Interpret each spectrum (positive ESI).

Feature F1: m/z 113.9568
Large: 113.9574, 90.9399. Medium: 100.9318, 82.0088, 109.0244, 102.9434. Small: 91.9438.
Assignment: Likely inorganic or metal-containing ion. A better scan would help confirm this. Observed at 11.2 min.

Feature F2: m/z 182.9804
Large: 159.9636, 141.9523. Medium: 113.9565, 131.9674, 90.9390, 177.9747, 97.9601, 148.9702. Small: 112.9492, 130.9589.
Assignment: Likely inorganic or metal-containing ion. Observed at 10.1 min.

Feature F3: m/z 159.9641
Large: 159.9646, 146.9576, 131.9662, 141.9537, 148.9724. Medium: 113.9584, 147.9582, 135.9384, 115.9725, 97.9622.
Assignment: Mass differences fit H2O to 141.9537, CH2O2 to 113.9584. Observed at 10.3 min.

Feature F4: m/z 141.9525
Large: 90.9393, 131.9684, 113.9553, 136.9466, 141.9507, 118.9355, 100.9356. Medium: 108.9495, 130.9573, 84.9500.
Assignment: Likely inorganic or metal-containing ion. Observed at 10.1 min.

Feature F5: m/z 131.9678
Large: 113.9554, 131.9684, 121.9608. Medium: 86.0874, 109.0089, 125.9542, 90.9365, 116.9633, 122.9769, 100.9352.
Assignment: Likely inorganic or metal-containing ion. A better scan would help confirm this. Observed at 10.1 min.

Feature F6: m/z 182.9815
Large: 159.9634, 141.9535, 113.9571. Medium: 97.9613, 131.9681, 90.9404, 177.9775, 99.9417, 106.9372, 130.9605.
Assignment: Likely inorganic or metal-containing ion. A better scan would help confirm this. Observed at 10.5 min.

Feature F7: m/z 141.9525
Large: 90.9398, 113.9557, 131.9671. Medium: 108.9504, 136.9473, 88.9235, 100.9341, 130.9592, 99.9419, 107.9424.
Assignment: Likely inorganic or metal-containing ion. Observed at 10.1 min.

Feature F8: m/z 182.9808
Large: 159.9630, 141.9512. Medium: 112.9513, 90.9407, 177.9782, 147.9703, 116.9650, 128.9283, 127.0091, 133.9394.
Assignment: Likely inorganic or metal-containing ion. A better scan would help confirm this. Observed at 11.0 min.

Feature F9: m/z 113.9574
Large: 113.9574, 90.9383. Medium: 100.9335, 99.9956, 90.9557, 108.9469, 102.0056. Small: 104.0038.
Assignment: Likely inorganic or metal-containing ion. Observed at 10.7 min.

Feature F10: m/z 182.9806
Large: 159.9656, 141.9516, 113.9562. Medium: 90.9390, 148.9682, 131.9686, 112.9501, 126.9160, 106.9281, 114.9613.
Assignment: Likely inorganic or metal-containing ion. Observed at 11.1 min.

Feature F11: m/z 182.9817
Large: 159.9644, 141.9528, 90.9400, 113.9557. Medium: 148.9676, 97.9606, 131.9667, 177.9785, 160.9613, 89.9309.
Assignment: Likely inorganic or metal-containing ion. Observed at 10.5 min.

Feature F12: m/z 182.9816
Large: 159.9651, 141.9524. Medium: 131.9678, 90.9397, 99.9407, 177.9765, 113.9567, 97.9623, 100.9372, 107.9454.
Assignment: Likely inorganic or metal-containing ion. Observed at 10.5 min.

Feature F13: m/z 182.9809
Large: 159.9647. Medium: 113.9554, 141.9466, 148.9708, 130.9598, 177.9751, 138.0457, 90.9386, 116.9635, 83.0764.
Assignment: Likely inorganic or metal-containing ion. A better scan would help confirm this. Observed at 11.0 min.

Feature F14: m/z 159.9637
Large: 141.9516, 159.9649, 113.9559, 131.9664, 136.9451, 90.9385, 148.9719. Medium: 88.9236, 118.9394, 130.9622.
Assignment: Likely inorganic or metal-containing ion. A better scan would help confirm this. Observed at 10.2 min.

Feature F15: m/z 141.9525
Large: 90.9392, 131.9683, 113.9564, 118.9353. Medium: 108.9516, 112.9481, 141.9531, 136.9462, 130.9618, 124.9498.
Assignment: Likely inorganic or metal-containing ion. Observed at 10.1 min.

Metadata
Source given for the study: Homo sapiens
Acquired on: maXis
Run details: strain: Escherichia coli MS 145-7; setting: aerobic; medium: tryptic soy broth; material: culture supernatant; extract: SPE, 100% methanol elution; method: C18 reverse phase, positive ESI, maXis Impact HD
Dataset: HMP cultures full set
